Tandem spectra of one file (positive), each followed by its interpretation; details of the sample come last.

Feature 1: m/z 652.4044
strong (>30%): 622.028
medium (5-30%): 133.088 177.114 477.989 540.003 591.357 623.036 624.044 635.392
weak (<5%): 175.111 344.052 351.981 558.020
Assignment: Ion formula probably C28H62NO15+. This scan alone may not settle the call. Some main peaks are unassigned, so the spectrum may be mixed. Eluted at 219 s.

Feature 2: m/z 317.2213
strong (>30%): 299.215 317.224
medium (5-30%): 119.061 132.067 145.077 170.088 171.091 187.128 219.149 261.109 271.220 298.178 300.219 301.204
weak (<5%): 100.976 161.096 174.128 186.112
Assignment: C19H29N2O2+; most likely C19H28N2O2 as [M+H]+. No structure assigned. Eluted at 274 s.
Annotated peaks: 119.061 C7H7N2+ | 145.077 C9H9N2+ | 161.096 C11H13O+ | 171.091 C11H11N2+ | 174.128 C12H16N+ | 219.149 C13H19N2O+ | 271.220 C18H27N2+ | 299.215 C19H27N2O+ | 317.224 C19H29N2O2+ (precursor)

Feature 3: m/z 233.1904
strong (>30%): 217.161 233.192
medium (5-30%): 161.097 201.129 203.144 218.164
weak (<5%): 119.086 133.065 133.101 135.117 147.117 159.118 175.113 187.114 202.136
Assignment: C16H25O+; most likely C16H24O as [M+H]+. No structure assigned. Eluted at 267 s.
Annotated peaks: 119.086 C9H11+ | 133.065 C9H9O+ | 133.101 C10H13+ | 135.117 C10H15+ | 147.117 C11H15+ | 159.118 C12H15+ | 161.097 C11H13O+ | 175.113 C12H15O+ | 203.144 C14H19O+ | 217.161 C15H21O+ | 233.192 C16H25O+ (precursor)
Candidates for C16H24O [M+H]+, with the chance of each: 1-(3,5-ditert-butylphenyl)ethanone, CC(=O)c1cc(C(C)(C)C)cc(C(C)(C)C)c1: 10% | not listed: 90%

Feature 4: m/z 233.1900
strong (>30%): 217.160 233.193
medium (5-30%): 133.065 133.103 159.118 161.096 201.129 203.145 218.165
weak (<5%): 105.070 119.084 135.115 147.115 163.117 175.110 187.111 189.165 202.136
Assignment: C16H25O+; most likely C16H24O as [M+H]+. No structure assigned. Eluted at 268 s.
Annotated peaks: 105.070 C8H9+ | 119.084 C9H11+ | 133.065 C9H9O+ | 133.103 C10H13+ | 135.115 C10H15+ | 159.118 C12H15+ | 161.096 C11H13O+ | 175.110 C12H15O+ | 189.165 C14H21+ | 203.145 C14H19O+ | 217.160 C15H21O+ | 233.193 C16H25O+ (precursor)
Candidates for C16H24O [M+H]+, with the chance of each: 1-(3,5-ditert-butylphenyl)ethanone, CC(=O)c1cc(C(C)(C)C)cc(C(C)(C)C)c1: 10% | not listed: 90%

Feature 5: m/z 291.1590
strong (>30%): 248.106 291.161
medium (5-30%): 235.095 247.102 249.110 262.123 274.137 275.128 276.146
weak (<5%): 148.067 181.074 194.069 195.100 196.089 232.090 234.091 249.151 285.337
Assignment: C18H19N4+; most likely C18H18N4 as [M+H]+. No structure assigned. This scan alone may not settle the call. Eluted at 231 s.
Annotated peaks: 181.074 C12H9N2+ | 194.069 C12H8N3+ | 196.089 C12H10N3+ | 235.095 C14H11N4+ | 275.128 C17H15N4+ | 291.161 C18H19N4+ (precursor)
Candidates for C18H18N4 [M+H]+, with the chance of each: spiro[1,3-dihydroimidazo[4,5-b]phenazine-2,1'-cyclohexane], c1ccc2nc3cc4c(cc3nc2c1)NC1(CCCCC1)N4: 19% | not listed: 81%

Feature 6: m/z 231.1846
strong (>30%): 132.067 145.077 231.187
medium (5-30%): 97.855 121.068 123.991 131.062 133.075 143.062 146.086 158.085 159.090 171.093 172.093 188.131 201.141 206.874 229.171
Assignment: Ion formula probably C15H23N2+. Eluted at 281 s.
Annotated peaks: 131.062 C8H7N2+ | 133.075 C8H9N2+ | 145.077 C9H9N2+ | 159.090 C10H11N2+ | 201.141 C13H17N2+ | 231.187 C15H23N2+ (precursor)

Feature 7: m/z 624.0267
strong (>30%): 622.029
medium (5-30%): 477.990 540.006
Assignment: Likely inorganic or metal-containing ion. This scan alone may not settle the call. Eluted at 251 s.

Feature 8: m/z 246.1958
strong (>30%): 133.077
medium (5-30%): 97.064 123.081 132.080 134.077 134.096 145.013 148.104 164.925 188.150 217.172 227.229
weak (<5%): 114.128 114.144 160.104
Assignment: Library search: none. Tentative formulas, best first: C15H24N3+ (45% of fragment height). Eluted at 219 s.

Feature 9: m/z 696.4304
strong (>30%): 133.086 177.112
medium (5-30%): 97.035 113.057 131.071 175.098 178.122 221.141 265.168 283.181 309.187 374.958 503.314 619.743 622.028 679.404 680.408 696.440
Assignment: Ion formula probably C30H66NO16+. Class: Organooxygen compounds. Eluted at 221 s.
Annotated peaks: 131.071 C6H11O3+ | 133.086 C6H13O3+ | 175.098 C8H15O4+ | 177.112 C8H17O4+ | 178.122 C11H16NO+ | 679.404 C30H63O16+ | 680.408 C29H62NO16+ | 696.440 C30H66NO16+ (precursor)

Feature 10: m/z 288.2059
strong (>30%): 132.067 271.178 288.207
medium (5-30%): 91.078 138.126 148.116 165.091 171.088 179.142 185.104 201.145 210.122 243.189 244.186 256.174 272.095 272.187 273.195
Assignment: Ion formula probably C17H26N3O+. Eluted at 214 s.
Annotated peaks: 271.178 C17H23N2O+ | 288.207 C17H26N3O+ (precursor)

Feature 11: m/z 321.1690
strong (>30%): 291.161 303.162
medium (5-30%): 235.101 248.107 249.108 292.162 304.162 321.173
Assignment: Likely metal adduct ion. Eluted at 208 s.

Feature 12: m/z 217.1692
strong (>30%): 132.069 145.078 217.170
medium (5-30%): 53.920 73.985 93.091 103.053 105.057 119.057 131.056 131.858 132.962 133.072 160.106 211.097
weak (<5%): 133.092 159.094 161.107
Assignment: C14H21N2+; most likely C14H20N2 as [M+H]+. No structure assigned. This scan alone may not settle the call. Eluted at 255 s.
Annotated peaks: 103.053 C8H7+ | 161.107 C10H13N2+ | 217.170 C14H21N2+ (precursor)

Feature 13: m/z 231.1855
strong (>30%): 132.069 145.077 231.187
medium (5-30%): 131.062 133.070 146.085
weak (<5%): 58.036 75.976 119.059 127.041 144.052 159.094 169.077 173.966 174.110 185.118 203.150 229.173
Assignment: [M+H]+ of C15H22N2; best candidate, uncertain: 2-octyl-1H-benzimidazole, CCCCCCCCc1nc2ccccc2[nH]1. Eluted at 280 s.
Annotated peaks: 119.059 C7H7N2+ | 131.062 C8H7N2+ | 145.077 C9H9N2+ | 159.094 C10H11N2+ | 231.187 C15H23N2+ (precursor)
Candidates for C15H22N2 [M+H]+, with the chance of each: 2-octyl-1H-benzimidazole, CCCCCCCCc1nc2ccccc2[nH]1: 65% | not listed: 35%

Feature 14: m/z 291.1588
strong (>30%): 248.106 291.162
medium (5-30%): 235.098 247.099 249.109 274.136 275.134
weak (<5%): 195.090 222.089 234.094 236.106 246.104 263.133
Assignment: C18H19N4+; most likely C18H18N4 as [M+H]+. No structure assigned. Eluted at 230 s.
Annotated peaks: 195.090 C13H11N2+ | 235.098 C14H11N4+ | 246.104 C16H12N3+ | 247.099 C15H11N4+ | 274.136 C18H16N3+ | 291.162 C18H19N4+ (precursor)
Candidates for C18H18N4 [M+H]+, with the chance of each: spiro[1,3-dihydroimidazo[4,5-b]phenazine-2,1'-cyclohexane], c1ccc2nc3cc4c(cc3nc2c1)NC1(CCCCC1)N4: 23% | not listed: 77%

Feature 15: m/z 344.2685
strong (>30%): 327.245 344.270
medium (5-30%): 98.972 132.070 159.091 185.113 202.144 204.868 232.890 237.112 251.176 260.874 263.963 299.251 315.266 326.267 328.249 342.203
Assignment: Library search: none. Tentative formulas, best first: C21H34N3O+ (45% of fragment height). If right, neutral C21H33N3O, [M+H]+. Assuming C21H34N3O+: peaks explained: 327.245 C21H31N2O+, 299.251 C20H31N2+, 251.176 C19H23+, 159.091 C10H11N2+. Precursor loses NH3 to 327.245, CH3NO to 299.251. Eluted at 281 s.

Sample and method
Mass spectrometer: impact
Run details: extract: carbon solid-phase filter; method: injection 20 uL; material: sea surface water
Title: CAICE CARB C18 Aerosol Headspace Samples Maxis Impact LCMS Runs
Keywords: CAICE
